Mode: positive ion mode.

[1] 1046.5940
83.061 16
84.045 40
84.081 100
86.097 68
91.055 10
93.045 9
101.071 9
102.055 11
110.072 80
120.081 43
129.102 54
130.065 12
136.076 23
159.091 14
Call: By mass alone: 159.091 C10H11N2+, 130.065 C9H8N+, 120.081 C8H10N+, 110.072 C5H8N3+, 102.055 C4H8NO2+, 101.071 C4H9N2O+, 93.045 C5H5N2+, 91.055 C7H7+, 86.097 C5H12N+, 84.081 C5H10N+, 84.045 C4H6NO+, 83.061 C4H7N2+. Formula: undetermined. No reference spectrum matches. It comes off at 148 s.

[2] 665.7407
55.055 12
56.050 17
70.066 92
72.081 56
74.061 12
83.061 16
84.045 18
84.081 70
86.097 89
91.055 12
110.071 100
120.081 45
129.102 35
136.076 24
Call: By mass alone: 120.081 C8H10N+, 110.071 C5H8N3+, 91.055 C7H7+, 86.097 C5H12N+, 84.081 C5H10N+, 84.045 C4H6NO+, 83.061 C4H7N2+, 74.061 C3H8NO+, 72.081 C4H10N+, 70.066 C4H8N+, 56.050 C3H6N+, 55.055 C4H7+. Formula: undetermined. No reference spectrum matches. It comes off at 148 s.

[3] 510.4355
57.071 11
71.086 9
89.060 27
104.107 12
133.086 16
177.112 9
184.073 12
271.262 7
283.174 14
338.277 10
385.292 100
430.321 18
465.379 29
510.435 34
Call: Best ion formula, uncertain: C27H60NO7+. This spectrum alone may not be enough to confirm it. It comes off at 226 s.

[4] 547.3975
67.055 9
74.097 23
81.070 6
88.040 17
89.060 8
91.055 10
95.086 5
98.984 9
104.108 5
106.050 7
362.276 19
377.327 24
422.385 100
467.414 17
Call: By mass alone: 106.050 C3H8NO3+, 104.108 C5H14NO+, 91.055 C7H7+, 89.060 C4H9O2+, 88.040 C3H6NO2+, 81.070 C6H9+, 74.097 C4H12N+, 67.055 C5H7+. Formula: undetermined. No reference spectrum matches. It comes off at 229 s.

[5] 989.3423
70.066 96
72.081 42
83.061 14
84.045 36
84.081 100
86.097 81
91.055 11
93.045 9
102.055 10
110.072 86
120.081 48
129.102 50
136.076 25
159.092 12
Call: By mass alone: 159.092 C10H11N2+, 120.081 C8H10N+, 102.055 C4H8NO2+, 93.045 C5H5N2+, 91.055 C7H7+, 86.097 C5H12N+, 84.081 C5H10N+, 84.045 C4H6NO+, 83.061 C4H7N2+, 72.081 C4H10N+, 70.066 C4H8N+. Formula: undetermined. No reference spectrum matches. It comes off at 157 s.

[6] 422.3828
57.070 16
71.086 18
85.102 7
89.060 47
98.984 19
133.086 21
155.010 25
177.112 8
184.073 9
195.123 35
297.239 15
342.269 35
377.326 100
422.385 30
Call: Tentatively 2-[2-[2-(2-pentadecoxyethoxy)ethoxy]ethoxy]ethanol, CCCCCCCCCCCCCCCOCCOCCOCCOCCO or a related isomer (C23H48O5, [M+NH4]+). (p = 0.50). It comes off at 229 s.
Structure candidates for C23H48O5 [M+NH4]+, most likely first: 40% 2-[2-[2-(2-pentadecoxyethoxy)ethoxy]ethoxy]ethanol, CCCCCCCCCCCCCCCOCCOCCOCCOCCO; 60% not listed
Assigned peaks: 422.385 = C23H52NO5+ (precursor); 377.326 = C21H45O5+; 195.123 = C8H19O5+; 85.102 = C6H13+; 71.086 = C5H11+; 57.070 = C4H9+

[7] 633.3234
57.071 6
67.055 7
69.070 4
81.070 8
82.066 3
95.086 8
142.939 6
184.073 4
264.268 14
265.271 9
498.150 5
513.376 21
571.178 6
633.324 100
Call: By mass alone: 95.086 C7H11+, 82.066 C5H8N+, 81.070 C6H9+, 69.070 C5H9+, 67.055 C5H7+, 57.071 C4H9+. Formula: undetermined. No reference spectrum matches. It comes off at 225 s.

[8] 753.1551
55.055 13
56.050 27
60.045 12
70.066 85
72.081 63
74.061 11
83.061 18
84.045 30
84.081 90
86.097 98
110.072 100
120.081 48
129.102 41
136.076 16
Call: By mass alone: 120.081 C8H10N+, 110.072 C5H8N3+, 86.097 C5H12N+, 84.081 C5H10N+, 84.045 C4H6NO+, 83.061 C4H7N2+, 74.061 C3H8NO+, 72.081 C4H10N+, 70.066 C4H8N+, 60.045 C2H6NO+, 56.050 C3H6N+, 55.055 C4H7+. Formula: undetermined. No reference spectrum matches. It comes off at 163 s.

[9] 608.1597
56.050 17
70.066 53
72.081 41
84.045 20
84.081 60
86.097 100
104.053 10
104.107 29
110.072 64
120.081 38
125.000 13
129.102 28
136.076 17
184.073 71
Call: By mass alone: 120.081 C8H10N+, 110.072 C5H8N3+, 104.107 C5H14NO+, 86.097 C5H12N+, 84.081 C5H10N+, 84.045 C4H6NO+, 72.081 C4H10N+, 70.066 C4H8N+, 56.050 C3H6N+. Formula: undetermined. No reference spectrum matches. It comes off at 155 s.

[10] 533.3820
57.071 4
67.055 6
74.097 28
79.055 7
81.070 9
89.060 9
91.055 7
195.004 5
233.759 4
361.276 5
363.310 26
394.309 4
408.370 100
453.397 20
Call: Best ion formula, uncertain: C32H53O6+. Much of the strong signal is not assigned to this ion. It comes off at 217 s.

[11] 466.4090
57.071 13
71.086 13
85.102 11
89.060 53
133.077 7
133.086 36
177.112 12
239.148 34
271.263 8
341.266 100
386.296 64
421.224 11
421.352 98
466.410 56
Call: Best ion formula, uncertain: C25H56NO6+. This spectrum alone may not be enough to confirm it. (p = 0.61). It comes off at 227 s.
Assigned peaks: 466.410 = C25H56NO6+ (precursor); 421.352 = C23H49O6+; 239.148 = C10H23O6+; 85.102 = C6H13+; 71.086 = C5H11+; 57.071 = C4H9+

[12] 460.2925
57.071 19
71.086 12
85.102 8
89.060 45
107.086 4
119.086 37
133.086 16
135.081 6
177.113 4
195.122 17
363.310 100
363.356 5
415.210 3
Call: Tentatively CCCCCCCCCCCCOCCOCCOCCOCCOS(=O)(=O)O or a related isomer (C20H42O8S, [M+NH4]+). Likely class: Organic sulfuric acids and derivatives. (p = 0.66). It comes off at 217 s.
Structure candidates for C20H42O8S [M+NH4]+, most likely first: 66% CCCCCCCCCCCCOCCOCCOCCOCCOS(=O)(=O)O; 34% not listed
Assigned peaks: 363.310 = C20H43O5+; 195.122 = C8H19O5+; 135.081 = C9H11O+; 133.086 = C6H13O3+; 119.086 = C9H11+; 89.060 = C4H9O2+; 85.102 = C6H13+; 71.086 = C5H11+; 57.071 = C4H9+

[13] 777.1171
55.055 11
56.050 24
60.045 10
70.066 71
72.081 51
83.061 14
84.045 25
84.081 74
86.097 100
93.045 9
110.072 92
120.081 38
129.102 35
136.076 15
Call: By mass alone: 120.081 C8H10N+, 110.072 C5H8N3+, 93.045 C5H5N2+, 86.097 C5H12N+, 84.081 C5H10N+, 84.045 C4H6NO+, 83.061 C4H7N2+, 72.081 C4H10N+, 70.066 C4H8N+, 60.045 C2H6NO+, 56.050 C3H6N+, 55.055 C4H7+. Formula: undetermined. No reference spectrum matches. It comes off at 163 s.

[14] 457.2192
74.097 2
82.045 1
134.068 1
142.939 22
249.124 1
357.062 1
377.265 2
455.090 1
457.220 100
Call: Mass differences fit SO3 to 377.265. By mass alone: 74.097 C4H12N+. Formula: undetermined. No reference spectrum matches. It comes off at 234 s.

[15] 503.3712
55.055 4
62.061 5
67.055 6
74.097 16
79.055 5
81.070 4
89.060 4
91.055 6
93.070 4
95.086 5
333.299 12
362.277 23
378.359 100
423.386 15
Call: By mass alone: 95.086 C7H11+, 91.055 C7H7+, 74.097 C4H12N+, 67.055 C5H7+. Formula: undetermined. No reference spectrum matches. It comes off at 233 s.

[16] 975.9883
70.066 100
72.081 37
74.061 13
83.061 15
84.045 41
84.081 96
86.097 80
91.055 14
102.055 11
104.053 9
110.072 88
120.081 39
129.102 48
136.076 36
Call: By mass alone: 120.081 C8H10N+, 110.072 C5H8N3+, 102.055 C4H8NO2+, 91.055 C7H7+, 86.097 C5H12N+, 84.081 C5H10N+, 84.045 C4H6NO+, 83.061 C4H7N2+, 74.061 C3H8NO+, 72.081 C4H10N+, 70.066 C4H8N+. Formula: undetermined. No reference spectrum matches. It comes off at 149 s.

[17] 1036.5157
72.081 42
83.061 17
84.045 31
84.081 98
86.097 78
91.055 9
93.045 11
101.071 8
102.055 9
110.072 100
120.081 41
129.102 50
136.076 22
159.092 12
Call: By mass alone: 159.092 C10H11N2+, 120.081 C8H10N+, 110.072 C5H8N3+, 102.055 C4H8NO2+, 101.071 C4H9N2O+, 93.045 C5H5N2+, 91.055 C7H7+, 86.097 C5H12N+, 84.081 C5H10N+, 84.045 C4H6NO+, 83.061 C4H7N2+, 72.081 C4H10N+. Formula: undetermined. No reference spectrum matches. It comes off at 159 s.

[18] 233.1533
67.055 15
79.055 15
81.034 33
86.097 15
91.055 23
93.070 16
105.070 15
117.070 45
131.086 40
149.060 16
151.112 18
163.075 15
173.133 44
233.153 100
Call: Mass differences fit C2H4O2 to 173.133. By mass alone: 173.133 C13H17+, 131.086 C10H11+, 117.070 C9H9+, 105.070 C8H9+, 93.070 C7H9+, 91.055 C7H7+, 86.097 C5H12N+, 81.034 C5H5O+, 79.055 C6H7+, 67.055 C5H7+. Formula: undetermined. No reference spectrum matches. It comes off at 159 s.

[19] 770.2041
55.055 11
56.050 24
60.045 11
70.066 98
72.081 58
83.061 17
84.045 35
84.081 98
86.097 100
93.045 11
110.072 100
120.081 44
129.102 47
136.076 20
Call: By mass alone: 120.081 C8H10N+, 93.045 C5H5N2+, 86.097 C5H12N+, 84.081 C5H10N+, 84.045 C4H6NO+, 83.061 C4H7N2+, 72.081 C4H10N+, 70.066 C4H8N+, 60.045 C2H6NO+, 56.050 C3H6N+, 55.055 C4H7+. Formula: undetermined. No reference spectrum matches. It comes off at 151 s.

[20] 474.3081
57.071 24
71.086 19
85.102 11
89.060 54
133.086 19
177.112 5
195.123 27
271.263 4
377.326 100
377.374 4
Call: Tentatively CCCCCCCCCCCCCOCCOCCOCCOCCOS(=O)(=O)O or a related isomer (C21H44O8S, [M+NH4]+). Likely class: Organic sulfuric acids and derivatives. (p = 0.60). It comes off at 230 s.
Structure candidates for C21H44O8S [M+NH4]+, most likely first: 60% CCCCCCCCCCCCCOCCOCCOCCOCCOS(=O)(=O)O; 40% not listed
Assigned peaks: 377.326 = C21H45O5+; 271.263 = C17H35O2+; 195.123 = C8H19O5+; 177.112 = C8H17O4+; 133.086 = C6H13O3+; 89.060 = C4H9O2+; 85.102 = C6H13+; 71.086 = C5H11+; 57.071 = C4H9+

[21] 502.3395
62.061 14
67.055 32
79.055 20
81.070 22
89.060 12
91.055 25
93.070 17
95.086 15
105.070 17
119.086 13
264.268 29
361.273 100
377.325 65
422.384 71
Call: Mass differences fit SO3 to 422.384. By mass alone: 119.086 C9H11+, 105.070 C8H9+, 95.086 C7H11+, 93.070 C7H9+, 91.055 C7H7+, 89.060 C4H9O2+, 81.070 C6H9+, 79.055 C6H7+, 67.055 C5H7+, 62.061 C2H8NO+. Formula: undetermined. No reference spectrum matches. It comes off at 230 s.

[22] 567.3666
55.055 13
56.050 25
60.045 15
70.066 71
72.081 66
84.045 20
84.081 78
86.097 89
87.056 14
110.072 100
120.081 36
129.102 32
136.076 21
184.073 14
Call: By mass alone: 120.081 C8H10N+, 110.072 C5H8N3+, 87.056 C3H7N2O+, 86.097 C5H12N+, 84.081 C5H10N+, 84.045 C4H6NO+, 72.081 C4H10N+, 70.066 C4H8N+, 60.045 C2H6NO+, 56.050 C3H6N+, 55.055 C4H7+. Formula: undetermined. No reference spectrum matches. It comes off at 149 s.

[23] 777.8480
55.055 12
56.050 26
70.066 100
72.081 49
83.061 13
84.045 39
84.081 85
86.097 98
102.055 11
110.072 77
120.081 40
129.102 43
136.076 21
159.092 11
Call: By mass alone: 159.092 C10H11N2+, 120.081 C8H10N+, 110.072 C5H8N3+, 102.055 C4H8NO2+, 86.097 C5H12N+, 84.081 C5H10N+, 84.045 C4H6NO+, 83.061 C4H7N2+, 72.081 C4H10N+, 70.066 C4H8N+, 56.050 C3H6N+, 55.055 C4H7+. Formula: undetermined. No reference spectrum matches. It comes off at 156 s.

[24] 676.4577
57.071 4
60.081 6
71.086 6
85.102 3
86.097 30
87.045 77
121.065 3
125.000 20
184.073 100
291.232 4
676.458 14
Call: Best ion formula, uncertain: C35H67NO9P+. Likely class: Glycerophospholipids. (p = 0.62). It comes off at 188 s.
Assigned peaks: 676.458 = C35H67NO9P+ (precursor); 291.232 = C19H31O2+; 184.073 = C5H15NO4P+; 125.000 = C2H6O4P+; 87.045 = C4H7O2+; 86.097 = C5H12N+; 71.086 = C5H11+; 60.081 = C3H10N+; 57.071 = C4H9+

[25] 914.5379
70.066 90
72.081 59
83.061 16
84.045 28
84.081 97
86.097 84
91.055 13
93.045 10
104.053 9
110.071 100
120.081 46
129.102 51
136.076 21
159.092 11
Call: By mass alone: 159.092 C10H11N2+, 120.081 C8H10N+, 110.071 C5H8N3+, 93.045 C5H5N2+, 91.055 C7H7+, 86.097 C5H12N+, 84.081 C5H10N+, 84.045 C4H6NO+, 83.061 C4H7N2+, 72.081 C4H10N+, 70.066 C4H8N+. Formula: undetermined. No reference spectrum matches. It comes off at 164 s.

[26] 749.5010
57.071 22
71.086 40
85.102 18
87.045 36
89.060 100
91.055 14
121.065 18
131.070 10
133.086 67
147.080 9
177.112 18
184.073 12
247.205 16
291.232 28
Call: Tentatively CCCCCCCCCc1ccc(OCCOCCOCCOCCOCCOCCOCCOCCOCCOCCOCCOCCO)cc1 or a related isomer (C39H72O13, [M+H]+). (p = 0.52). It comes off at 181 s.
Structure candidates for C39H72O13 [M+H]+, most likely first: 38% CCCCCCCCCc1ccc(OCCOCCOCCOCCOCCOCCOCCOCCOCCOCCOCCOCCO)cc1; 62% not listed
Assigned peaks: 291.232 = C19H31O2+; 247.205 = C17H27O+; 184.073 = C9H12O4+•; 177.112 = C8H17O4+; 147.080 = C10H11O+; 133.086 = C6H13O3+; 131.070 = C6H11O3+; 121.065 = C8H9O+; 91.055 = C7H7+; 89.060 = C4H9O2+; 87.045 = C4H7O2+; 85.102 = C6H13+; 71.086 = C5H11+; 57.071 = C4H9+

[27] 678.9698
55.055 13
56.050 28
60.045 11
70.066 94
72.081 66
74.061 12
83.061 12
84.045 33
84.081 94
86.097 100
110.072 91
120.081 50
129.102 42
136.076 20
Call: By mass alone: 120.081 C8H10N+, 86.097 C5H12N+, 84.081 C5H10N+, 84.045 C4H6NO+, 83.061 C4H7N2+, 74.061 C3H8NO+, 72.081 C4H10N+, 70.066 C4H8N+, 60.045 C2H6NO+, 56.050 C3H6N+, 55.055 C4H7+. Formula: undetermined. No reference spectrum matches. It comes off at 153 s.

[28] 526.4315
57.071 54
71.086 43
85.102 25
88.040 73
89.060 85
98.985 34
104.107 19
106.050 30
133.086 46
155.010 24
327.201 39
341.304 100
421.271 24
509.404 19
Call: Best ion formula, uncertain: C27H60NO8+. This spectrum alone may not be enough to confirm it. (p = 0.64). It comes off at 188 s.
Assigned peaks: 509.404 = C27H57O8+; 327.201 = C14H31O8+; 85.102 = C6H13+; 71.086 = C5H11+; 57.071 = C4H9+

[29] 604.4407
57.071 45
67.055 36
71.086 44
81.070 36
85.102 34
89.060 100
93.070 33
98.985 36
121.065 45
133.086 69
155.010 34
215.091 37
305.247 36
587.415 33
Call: Mass differences fit NH3 to 587.415. Candidate ion formulas, none certain: C32H62NO9+ (score 0.88, explains 90%). Under C32H62NO9+: fragment formulas: 587.415 C32H59O9+, 305.247 C20H33O2+, 215.091 C10H15O5+, 121.065 C8H9O+, 93.070 C7H9+, 85.102 C6H13+, 81.070 C6H9+, 71.086 C5H11+, 67.055 C5H7+, 57.071 C4H9+. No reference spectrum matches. It comes off at 187 s.

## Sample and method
Species: Golden Syrian hamster
Acquired on: Q Exactive Plus
Sample: method: C8 column, positive mode, Q Exactive Plus; treatment: no antibiotics; material: spleen; health: infected with Leishmania donovani
Data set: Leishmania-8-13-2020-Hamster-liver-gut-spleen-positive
